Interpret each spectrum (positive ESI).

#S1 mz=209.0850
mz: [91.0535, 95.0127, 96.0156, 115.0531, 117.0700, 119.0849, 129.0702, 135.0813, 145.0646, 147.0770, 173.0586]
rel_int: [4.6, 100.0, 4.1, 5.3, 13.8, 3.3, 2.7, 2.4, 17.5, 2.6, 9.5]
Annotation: Low-mass fragments fit 117.0700 C9H9+. Observed at 4.7 min.

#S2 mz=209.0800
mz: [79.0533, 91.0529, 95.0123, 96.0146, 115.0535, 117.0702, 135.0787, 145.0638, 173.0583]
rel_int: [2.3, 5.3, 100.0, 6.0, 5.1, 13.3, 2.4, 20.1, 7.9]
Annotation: Ion C11H13O4+, likely [M+H]+ of C11H12O4; structure open. Observed at 4.8 min.
Fragment ions: 173.0583 = C11H9O2+ (loss of 2 H2O); 145.0638 = C10H9O+ (loss of CH2O2 + H2O); 117.0702 = C9H9+ (loss of C2H4O4); 115.0535 = C9H7+ (loss of C2H6O4); 95.0123 = C5H3O2+; 91.0529 = C7H7+

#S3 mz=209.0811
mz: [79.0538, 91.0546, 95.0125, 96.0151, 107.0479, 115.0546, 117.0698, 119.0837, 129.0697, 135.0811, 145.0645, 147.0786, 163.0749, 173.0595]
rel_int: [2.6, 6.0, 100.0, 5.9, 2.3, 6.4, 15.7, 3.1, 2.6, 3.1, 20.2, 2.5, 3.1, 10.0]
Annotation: Ion C11H13O4+, likely [M+H]+ of C11H12O4; structure open. Observed at 4.8 min.
Fragment ions: 173.0595 = C11H9O2+ (loss of 2 H2O); 145.0645 = C10H9O+ (loss of CH2O2 + H2O); 117.0698 = C9H9+ (loss of C2H4O4); 115.0546 = C9H7+ (loss of C2H6O4); 95.0125 = C5H3O2+; 91.0546 = C7H7+

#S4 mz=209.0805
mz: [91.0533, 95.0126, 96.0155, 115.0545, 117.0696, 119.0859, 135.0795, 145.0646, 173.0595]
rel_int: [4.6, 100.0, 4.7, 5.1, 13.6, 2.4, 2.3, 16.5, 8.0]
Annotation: Ion C11H13O4+, likely [M+H]+ of C11H12O4; structure open. Observed at 4.8 min.
Fragment ions: 173.0595 = C11H9O2+ (loss of 2 H2O); 145.0646 = C10H9O+ (loss of CH2O2 + H2O); 117.0696 = C9H9+ (loss of C2H4O4); 115.0545 = C9H7+ (loss of C2H6O4); 95.0126 = C5H3O2+; 91.0533 = C7H7+

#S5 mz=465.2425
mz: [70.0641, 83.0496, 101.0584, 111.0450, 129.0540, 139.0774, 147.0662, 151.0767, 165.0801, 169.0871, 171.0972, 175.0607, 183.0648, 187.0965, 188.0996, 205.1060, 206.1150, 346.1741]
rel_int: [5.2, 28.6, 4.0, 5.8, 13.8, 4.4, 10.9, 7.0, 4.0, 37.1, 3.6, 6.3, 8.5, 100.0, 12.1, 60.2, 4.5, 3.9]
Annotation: Low-mass fragments fit 111.0450 C6H7O2+, 70.0641 C4H8N+. Observed at 5.0 min.

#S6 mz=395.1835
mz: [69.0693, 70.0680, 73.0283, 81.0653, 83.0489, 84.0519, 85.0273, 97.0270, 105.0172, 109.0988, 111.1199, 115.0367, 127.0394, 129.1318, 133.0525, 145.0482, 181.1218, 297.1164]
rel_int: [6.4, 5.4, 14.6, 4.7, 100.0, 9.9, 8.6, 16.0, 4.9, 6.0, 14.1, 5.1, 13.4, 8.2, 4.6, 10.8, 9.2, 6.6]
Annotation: Low-mass fragments fit 73.0283 C3H5O2+, 69.0693 C5H9+. Observed at 5.1 min.

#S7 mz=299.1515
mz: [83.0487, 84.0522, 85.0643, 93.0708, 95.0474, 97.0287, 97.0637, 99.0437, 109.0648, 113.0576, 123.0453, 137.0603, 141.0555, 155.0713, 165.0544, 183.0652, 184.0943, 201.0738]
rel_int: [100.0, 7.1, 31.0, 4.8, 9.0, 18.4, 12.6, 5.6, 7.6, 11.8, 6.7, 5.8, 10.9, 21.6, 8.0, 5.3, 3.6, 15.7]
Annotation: Tentative formulas, best first: C15H23O6+ (85% of fragment height); C16H19N4O2+ (87% of fragment height). If right, neutral C15H22O6, [M+H]+. Under C15H23O6+: main product ions: 201.0738 C9H13O5+, 183.0652 C9H11O4+, 165.0544 C9H9O3+, 155.0713 C8H11O3+, 141.0555 C7H9O3+, 137.0603 C8H9O2+, 123.0453 C7H7O2+, 109.0648 C7H9O+, 99.0437 C5H7O2+, 97.0637 C6H9O+, 97.0287 C5H5O2+, 95.0474 C6H7O+, 93.0708 C7H9+, 85.0643 C5H9O+, 83.0487 C5H7O+. Observed at 5.1 min.

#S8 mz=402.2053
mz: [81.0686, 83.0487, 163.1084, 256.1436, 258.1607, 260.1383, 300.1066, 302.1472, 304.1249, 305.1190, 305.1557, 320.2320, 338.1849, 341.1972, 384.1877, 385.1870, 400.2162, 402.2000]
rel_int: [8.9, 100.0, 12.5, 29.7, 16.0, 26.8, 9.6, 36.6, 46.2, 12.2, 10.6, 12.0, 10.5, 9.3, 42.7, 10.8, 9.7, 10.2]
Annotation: Precursor loses CH2O2 + H2O to 338.1849, C6H10O4 to 256.1436. Observed at 5.1 min.

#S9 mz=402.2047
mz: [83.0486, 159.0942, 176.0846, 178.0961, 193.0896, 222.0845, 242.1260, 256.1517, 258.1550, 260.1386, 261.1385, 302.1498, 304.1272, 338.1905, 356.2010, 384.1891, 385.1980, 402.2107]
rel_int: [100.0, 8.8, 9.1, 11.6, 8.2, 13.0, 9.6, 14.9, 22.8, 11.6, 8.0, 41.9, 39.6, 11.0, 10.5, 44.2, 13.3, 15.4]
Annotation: Best ion formula, uncertain: C21H28N3O5+. Observed at 5.1 min.
Fragment ions: 384.1891 = C21H26N3O4+ (loss of H2O); 304.1272 = C15H18N3O4+ (loss of C6H10O); 302.1498 = C16H20N3O3+; 261.1385 = C18H17N2+; 260.1386 = C14H18N3O2+; 256.1517 = C13H22NO4+; 178.0961 = C9H12N3O+; 83.0486 = C5H7O+

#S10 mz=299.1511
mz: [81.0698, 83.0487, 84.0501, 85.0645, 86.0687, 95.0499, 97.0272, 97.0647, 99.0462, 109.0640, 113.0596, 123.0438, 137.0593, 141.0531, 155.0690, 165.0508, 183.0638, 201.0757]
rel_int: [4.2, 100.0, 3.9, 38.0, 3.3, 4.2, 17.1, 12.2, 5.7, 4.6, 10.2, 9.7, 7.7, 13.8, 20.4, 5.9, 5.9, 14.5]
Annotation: Tentative formulas, best first: C15H23O6+ (82% of fragment height). If right, neutral C15H22O6, [M+H]+. Under C15H23O6+: main product ions: 201.0757 C9H13O5+, 183.0638 C9H11O4+, 155.0690 C8H11O3+, 141.0531 C7H9O3+, 137.0593 C8H9O2+, 123.0438 C7H7O2+, 113.0596 C6H9O2+, 109.0640 C7H9O+, 97.0647 C6H9O+, 97.0272 C5H5O2+, 95.0499 C6H7O+, 85.0645 C5H9O+, 83.0487 C5H7O+, 81.0698 C6H9+. Observed at 5.2 min.

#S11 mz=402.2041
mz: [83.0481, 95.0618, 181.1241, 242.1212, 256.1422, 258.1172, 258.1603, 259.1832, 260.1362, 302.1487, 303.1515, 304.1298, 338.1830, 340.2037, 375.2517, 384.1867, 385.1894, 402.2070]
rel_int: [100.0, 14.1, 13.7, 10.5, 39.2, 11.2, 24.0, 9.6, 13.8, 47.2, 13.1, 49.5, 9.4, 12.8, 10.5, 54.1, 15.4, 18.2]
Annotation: Precursor loses C6H10O4 to 256.1422. Observed at 5.2 min.

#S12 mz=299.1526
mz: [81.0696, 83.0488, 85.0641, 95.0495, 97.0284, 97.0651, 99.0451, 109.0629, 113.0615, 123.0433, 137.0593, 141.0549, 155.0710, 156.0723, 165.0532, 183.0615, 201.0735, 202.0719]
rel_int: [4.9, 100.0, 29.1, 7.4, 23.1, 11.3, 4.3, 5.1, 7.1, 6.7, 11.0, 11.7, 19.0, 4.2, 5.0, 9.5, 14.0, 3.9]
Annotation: Tentative formulas, best first: C15H23O6+ (80% of fragment height). Observed at 5.2 min.

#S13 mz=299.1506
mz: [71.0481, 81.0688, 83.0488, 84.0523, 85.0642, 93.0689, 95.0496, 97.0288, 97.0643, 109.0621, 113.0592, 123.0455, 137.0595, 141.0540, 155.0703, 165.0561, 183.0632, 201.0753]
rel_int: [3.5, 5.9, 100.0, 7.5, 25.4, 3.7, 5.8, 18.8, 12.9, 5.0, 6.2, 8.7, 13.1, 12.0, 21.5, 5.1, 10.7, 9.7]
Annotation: Tentative formulas, best first: C15H23O6+ (85% of fragment height). If right, neutral C15H22O6, [M+H]+. Under C15H23O6+: main product ions: 201.0753 C9H13O5+, 183.0632 C9H11O4+, 155.0703 C8H11O3+, 141.0540 C7H9O3+, 137.0595 C8H9O2+, 113.0592 C6H9O2+, 97.0643 C6H9O+, 97.0288 C5H5O2+, 95.0496 C6H7O+, 85.0642 C5H9O+, 83.0488 C5H7O+, 81.0688 C6H9+. Observed at 5.2 min.

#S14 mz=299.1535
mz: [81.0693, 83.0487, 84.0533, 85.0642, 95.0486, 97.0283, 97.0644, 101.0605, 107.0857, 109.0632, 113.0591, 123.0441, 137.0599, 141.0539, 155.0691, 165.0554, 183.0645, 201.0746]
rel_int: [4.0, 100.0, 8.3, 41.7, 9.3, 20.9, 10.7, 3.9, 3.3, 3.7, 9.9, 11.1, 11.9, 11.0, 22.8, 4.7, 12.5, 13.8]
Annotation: Tentative formulas, best first: C15H23O6+ (94% of fragment height). Observed at 5.2 min.

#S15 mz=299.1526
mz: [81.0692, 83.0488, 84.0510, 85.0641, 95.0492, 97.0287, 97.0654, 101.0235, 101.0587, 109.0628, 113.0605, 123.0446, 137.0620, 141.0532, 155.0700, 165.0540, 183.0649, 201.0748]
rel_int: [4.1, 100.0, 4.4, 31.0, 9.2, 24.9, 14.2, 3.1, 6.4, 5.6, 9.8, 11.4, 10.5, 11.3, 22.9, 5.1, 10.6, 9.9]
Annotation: Tentative formulas, best first: C16H19N4O2+ (90% of fragment height); C15H23O6+ (86% of fragment height). Low-mass fragments fit 113.0605 C6H9O2+. Observed at 5.2 min.

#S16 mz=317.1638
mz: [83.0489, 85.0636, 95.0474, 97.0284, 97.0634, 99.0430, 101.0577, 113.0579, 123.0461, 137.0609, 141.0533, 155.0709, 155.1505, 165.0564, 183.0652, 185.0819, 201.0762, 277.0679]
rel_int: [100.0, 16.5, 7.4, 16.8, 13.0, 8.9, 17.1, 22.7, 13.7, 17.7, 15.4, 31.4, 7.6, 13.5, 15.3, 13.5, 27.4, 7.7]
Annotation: Tentative formulas, best first: C16H21N4O3+ (85% of fragment height). Observed at 5.2 min.

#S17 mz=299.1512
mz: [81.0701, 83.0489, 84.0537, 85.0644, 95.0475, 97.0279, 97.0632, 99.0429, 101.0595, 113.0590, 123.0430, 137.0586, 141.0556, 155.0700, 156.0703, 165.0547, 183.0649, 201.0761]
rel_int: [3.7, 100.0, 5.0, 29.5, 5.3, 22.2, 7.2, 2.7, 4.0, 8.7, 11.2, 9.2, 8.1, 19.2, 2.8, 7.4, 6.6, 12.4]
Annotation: Tentative formulas, best first: C15H23O6+ (92% of fragment height). If right, neutral C15H22O6, [M+H]+. Under C15H23O6+: fragments: 201.0761 C9H13O5+, 183.0649 C9H11O4+, 165.0547 C9H9O3+, 155.0700 C8H11O3+, 141.0556 C7H9O3+, 137.0586 C8H9O2+, 123.0430 C7H7O2+, 113.0590 C6H9O2+, 97.0632 C6H9O+, 97.0279 C5H5O2+, 95.0475 C6H7O+, 85.0644 C5H9O+, 83.0489 C5H7O+. Observed at 5.2 min.

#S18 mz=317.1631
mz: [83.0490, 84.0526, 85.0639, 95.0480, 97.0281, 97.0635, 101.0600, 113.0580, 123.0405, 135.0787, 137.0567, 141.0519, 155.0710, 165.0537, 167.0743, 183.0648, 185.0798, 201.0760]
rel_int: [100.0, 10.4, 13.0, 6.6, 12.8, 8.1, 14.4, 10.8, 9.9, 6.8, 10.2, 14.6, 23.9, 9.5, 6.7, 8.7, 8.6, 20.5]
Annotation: Best ion formula, uncertain: C16H21N4O3+. This spectrum alone may not be enough to confirm it. Observed at 5.2 min.
Fragment ions: 201.0760 = C10H9N4O+; 183.0648 = C10H7N4+; 165.0537 = C9H9O3+; 155.0710 = C8H11O3+; 101.0600 = C5H9O2+; 97.0635 = C6H9O+; 97.0281 = C5H5O2+; 95.0480 = C6H7O+; 85.0639 = C5H9O+; 83.0490 = C5H7O+

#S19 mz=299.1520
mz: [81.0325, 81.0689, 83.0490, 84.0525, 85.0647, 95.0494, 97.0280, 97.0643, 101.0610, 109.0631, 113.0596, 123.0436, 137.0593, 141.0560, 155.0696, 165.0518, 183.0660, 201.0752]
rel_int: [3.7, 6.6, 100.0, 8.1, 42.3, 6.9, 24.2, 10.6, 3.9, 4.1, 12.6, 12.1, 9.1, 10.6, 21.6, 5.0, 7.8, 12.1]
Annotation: Tentative formulas, best first: C16H19N4O2+ (93% of fragment height); C15H23O6+ (85% of fragment height). If right, neutral C16H18N4O2, [M+H]+. Under C16H19N4O2+: assigned ions: 201.0752 C10H9N4O+, 183.0660 C10H7N4+, 137.0593 C8H9O2+, 123.0436 C7H7O2+, 113.0596 C6H9O2+, 97.0643 C6H9O+, 97.0280 C5H5O2+, 95.0494 C6H7O+, 85.0647 C5H9O+, 83.0490 C5H7O+, 81.0689 C6H9+. Observed at 5.2 min.

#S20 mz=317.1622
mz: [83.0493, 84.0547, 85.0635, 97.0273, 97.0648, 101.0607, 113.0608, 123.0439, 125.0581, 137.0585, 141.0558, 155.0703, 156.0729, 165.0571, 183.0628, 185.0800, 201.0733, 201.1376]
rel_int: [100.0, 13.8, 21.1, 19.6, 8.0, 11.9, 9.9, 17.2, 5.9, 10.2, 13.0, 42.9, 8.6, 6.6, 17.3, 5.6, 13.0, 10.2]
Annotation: Tentative formulas, best first: C16H21N4O3+ (88% of fragment height). Low-mass fragments fit 113.0608 C6H9O2+, 101.0607 C5H9O2+. Observed at 5.2 min.

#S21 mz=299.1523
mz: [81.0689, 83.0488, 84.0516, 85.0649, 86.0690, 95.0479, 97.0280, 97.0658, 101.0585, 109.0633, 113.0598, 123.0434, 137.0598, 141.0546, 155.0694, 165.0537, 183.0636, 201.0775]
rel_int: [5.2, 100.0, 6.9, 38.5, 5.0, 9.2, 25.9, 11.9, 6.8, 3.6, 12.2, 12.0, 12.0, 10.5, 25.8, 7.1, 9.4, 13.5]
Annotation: Tentative formulas, best first: C15H23O6+ (83% of fragment height). Low-mass fragments fit 97.0658 C6H9O+. Observed at 5.2 min.

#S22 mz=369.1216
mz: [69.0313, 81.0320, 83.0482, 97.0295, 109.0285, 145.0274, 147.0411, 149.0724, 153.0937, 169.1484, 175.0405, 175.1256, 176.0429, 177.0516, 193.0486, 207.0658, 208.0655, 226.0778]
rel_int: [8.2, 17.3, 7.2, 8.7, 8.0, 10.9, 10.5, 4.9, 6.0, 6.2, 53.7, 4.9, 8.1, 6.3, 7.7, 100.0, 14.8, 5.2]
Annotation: Ion C17H21O9+, likely [M+H]+ of C17H20O9; structure open. Observed at 5.3 min.
Fragment ions: 207.0658 = C11H11O4+; 193.0486 = C10H9O4+; 145.0274 = C9H5O2+; 109.0285 = C6H5O2+; 97.0295 = C5H5O2+; 83.0482 = C5H7O+; 81.0320 = C5H5O+

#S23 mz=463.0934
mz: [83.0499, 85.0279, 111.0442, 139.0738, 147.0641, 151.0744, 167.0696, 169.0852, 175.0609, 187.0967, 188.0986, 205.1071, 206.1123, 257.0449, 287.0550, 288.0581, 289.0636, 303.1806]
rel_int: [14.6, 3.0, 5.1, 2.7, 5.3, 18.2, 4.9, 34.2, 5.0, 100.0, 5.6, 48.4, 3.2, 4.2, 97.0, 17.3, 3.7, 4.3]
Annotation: Composition C21H19O12+; not identified further. Observed at 5.3 min.

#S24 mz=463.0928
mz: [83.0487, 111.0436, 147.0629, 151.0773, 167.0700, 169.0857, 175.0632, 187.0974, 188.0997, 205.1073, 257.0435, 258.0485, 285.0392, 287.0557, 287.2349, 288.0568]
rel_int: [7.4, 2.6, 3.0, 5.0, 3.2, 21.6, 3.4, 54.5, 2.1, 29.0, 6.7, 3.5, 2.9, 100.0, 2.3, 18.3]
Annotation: Ion C21H19O12+, likely [M+H]+ of C21H18O12; structure open. Likely class: Flavonoids. Observed at 5.3 min.
Fragment ions: 287.0557 = C15H11O6+; 257.0435 = C14H9O5+; 169.0857 = C9H13O3+; 83.0487 = C5H7O+
Structure candidates, most likely first: 0.26 Scutellarein-7-glucuronide, O=C(O)C1OC(Oc2cc3oc(-c4ccc(O)cc4)cc(=O)c3c(O)c2O)C(O)C(O)C1O as [M+H]+; 0.04 O=C(O)C1OC(Oc2cc3c(O)cc(O)cc3[o+]c2-c2ccc(O)c(O)c2)C(O)C(O)C1O as [M]+; 0.70 none of these

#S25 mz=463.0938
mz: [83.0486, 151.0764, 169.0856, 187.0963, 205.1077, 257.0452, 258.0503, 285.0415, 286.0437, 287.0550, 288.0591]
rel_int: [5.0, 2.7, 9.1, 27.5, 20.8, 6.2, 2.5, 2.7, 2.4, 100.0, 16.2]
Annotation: Ion C21H19O12+, likely [M+H]+ of C21H18O12; structure open. Likely class: Flavonoids. Observed at 5.3 min.
Fragment ions: 287.0550 = C15H11O6+; 257.0452 = C14H9O5+; 169.0856 = C9H13O3+; 83.0486 = C5H7O+
Structure candidates, most likely first: 0.26 Scutellarein-7-glucuronide, O=C(O)C1OC(Oc2cc3oc(-c4ccc(O)cc4)cc(=O)c3c(O)c2O)C(O)C(O)C1O as [M+H]+; 0.04 O=C(O)C1OC(Oc2cc3c(O)cc(O)cc3[o+]c2-c2ccc(O)c(O)c2)C(O)C(O)C1O as [M]+; 0.70 none of these

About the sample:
Listed for the study as a whole: Myoporeae, Eremophila, Bontia daphnoides, Myoporum
Instrument: micrOTOF-Q II
Material: leaf extract
Data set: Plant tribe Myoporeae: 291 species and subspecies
